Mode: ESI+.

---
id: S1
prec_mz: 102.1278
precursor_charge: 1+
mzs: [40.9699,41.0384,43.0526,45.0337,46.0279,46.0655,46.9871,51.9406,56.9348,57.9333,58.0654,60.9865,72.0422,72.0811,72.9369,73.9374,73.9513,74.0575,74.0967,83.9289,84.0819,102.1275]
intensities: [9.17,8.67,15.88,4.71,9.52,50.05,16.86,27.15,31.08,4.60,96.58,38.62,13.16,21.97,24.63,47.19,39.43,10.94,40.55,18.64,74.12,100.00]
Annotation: Likely formula C6H15N ([M+H]+, ion C6H16N+). Much of the strong signal is not assigned to this ion.

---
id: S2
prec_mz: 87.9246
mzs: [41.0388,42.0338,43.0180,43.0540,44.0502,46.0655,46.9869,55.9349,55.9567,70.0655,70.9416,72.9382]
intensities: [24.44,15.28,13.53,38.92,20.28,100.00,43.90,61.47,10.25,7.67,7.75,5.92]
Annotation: No formula scored well. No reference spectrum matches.

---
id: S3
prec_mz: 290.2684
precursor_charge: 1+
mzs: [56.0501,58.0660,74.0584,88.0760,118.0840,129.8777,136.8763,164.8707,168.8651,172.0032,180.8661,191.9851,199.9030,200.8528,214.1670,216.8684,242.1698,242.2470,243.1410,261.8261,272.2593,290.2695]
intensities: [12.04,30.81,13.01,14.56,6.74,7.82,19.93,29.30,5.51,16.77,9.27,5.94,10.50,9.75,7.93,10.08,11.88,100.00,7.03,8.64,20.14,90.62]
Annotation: Likely formula C16H35NO3 ([M+H]+, ion C16H36NO3+). (p = 0.75).
Peaks:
  56.0501 = C3H6N+
  58.0660 = C3H8N+
  88.0760 = C4H10NO+
  242.2470 = C15H32NO+
  272.2593 = C16H34NO2+
  290.2695 = C16H36NO3+ (precursor)

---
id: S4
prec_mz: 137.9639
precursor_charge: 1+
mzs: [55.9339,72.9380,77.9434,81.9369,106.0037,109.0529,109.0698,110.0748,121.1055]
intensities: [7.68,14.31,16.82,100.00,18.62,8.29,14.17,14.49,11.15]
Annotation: Likely inorganic or metal-containing ion. (p = 0.80).

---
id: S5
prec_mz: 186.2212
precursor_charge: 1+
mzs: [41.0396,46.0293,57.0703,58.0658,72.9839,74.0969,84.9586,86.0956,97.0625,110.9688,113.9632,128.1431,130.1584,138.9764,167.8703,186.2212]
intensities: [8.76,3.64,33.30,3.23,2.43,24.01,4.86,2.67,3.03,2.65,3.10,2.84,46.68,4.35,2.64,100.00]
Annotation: Tentative composition C12H28N+. This spectrum alone may not be enough to confirm it. (p = 0.84).
Peaks:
  57.0703 = C4H9+
  58.0658 = C3H8N+
  74.0969 = C4H12N+
  86.0956 = C5H12N+
  128.1431 = C8H18N+
  130.1584 = C8H20N+
  186.2212 = C12H28N+ (precursor)

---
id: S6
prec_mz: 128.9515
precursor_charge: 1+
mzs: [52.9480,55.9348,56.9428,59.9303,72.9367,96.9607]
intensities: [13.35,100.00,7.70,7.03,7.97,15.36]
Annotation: Likely inorganic or metal-containing ion. (p = 0.80).

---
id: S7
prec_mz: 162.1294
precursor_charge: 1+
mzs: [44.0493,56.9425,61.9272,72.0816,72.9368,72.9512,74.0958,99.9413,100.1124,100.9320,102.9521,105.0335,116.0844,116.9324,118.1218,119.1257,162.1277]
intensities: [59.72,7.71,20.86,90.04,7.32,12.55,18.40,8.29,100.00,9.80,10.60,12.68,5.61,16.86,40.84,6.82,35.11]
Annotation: Low-mass fragments fit 100.1124 C6H14N+, 74.0958 C4H12N+, 44.0493 C2H6N+. No formula scored well. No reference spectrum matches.

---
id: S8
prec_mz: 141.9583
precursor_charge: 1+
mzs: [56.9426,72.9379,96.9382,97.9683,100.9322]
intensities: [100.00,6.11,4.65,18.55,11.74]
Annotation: Likely inorganic or metal-containing ion. (p = 0.80).

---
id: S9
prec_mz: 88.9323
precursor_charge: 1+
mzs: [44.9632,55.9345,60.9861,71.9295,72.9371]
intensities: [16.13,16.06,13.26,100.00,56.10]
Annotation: Likely inorganic or metal-containing ion. (p = 0.80).

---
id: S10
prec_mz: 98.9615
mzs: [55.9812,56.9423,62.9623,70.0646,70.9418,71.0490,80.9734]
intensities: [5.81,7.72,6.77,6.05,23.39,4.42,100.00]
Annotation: Likely inorganic or metal-containing ion. (p = 0.80).

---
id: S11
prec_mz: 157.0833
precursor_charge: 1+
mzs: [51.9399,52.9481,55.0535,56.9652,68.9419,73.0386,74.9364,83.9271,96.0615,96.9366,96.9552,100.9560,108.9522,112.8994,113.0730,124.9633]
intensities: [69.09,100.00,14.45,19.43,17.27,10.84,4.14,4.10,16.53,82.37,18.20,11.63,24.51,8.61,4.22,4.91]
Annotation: Likely inorganic or metal-containing ion. (p = 0.80).

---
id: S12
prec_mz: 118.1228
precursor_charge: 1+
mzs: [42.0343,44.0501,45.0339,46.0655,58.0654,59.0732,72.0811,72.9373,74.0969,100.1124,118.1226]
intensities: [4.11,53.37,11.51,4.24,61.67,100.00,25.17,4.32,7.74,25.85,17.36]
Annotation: Likely N,N-Diethylethanolamine, CCN(CC)CCO (C6H15NO, [M+H]+). Class: Organonitrogen compounds. (p = 0.80).
Peaks:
  42.0343 = C2H4N+
  44.0501 = C2H6N+
  45.0339 = C2H5O+
  46.0655 = C2H8N+
  58.0654 = C3H8N+
  72.0811 = C4H10N+
  74.0969 = C4H12N+
  100.1124 = C6H14N+
  118.1226 = C6H16NO+ (precursor)
Possible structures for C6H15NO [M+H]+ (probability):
  N,N-Diethylethanolamine, CCN(CC)CCO (0.80)
  not listed (0.20)

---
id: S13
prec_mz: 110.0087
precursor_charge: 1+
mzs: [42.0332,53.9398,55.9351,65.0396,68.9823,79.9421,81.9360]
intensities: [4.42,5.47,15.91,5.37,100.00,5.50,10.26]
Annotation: Likely inorganic or metal-containing ion. (p = 0.80).

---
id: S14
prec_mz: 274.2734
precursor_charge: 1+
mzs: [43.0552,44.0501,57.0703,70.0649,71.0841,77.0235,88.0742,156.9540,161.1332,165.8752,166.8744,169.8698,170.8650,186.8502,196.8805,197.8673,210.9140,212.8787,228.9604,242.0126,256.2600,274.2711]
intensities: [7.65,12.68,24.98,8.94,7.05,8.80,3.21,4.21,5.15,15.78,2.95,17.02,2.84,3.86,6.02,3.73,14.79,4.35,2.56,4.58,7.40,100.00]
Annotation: Low-mass fragments fit 70.0649 C4H8N+, 57.0703 C4H9+, 44.0501 C2H6N+. Commonly read as 70.0649 (proline immonium), though other structures fit. No formula scored well. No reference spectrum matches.

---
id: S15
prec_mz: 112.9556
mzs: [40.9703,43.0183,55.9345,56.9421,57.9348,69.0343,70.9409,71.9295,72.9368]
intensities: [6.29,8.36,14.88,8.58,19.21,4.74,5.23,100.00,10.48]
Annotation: Likely inorganic or metal-containing ion. (p = 0.80).

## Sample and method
Sample origin: Homo sapiens
MS platform: 6545 Q-TOF LC/MS
Study: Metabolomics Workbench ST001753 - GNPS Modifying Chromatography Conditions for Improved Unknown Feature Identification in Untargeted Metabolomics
Tags: GNPS
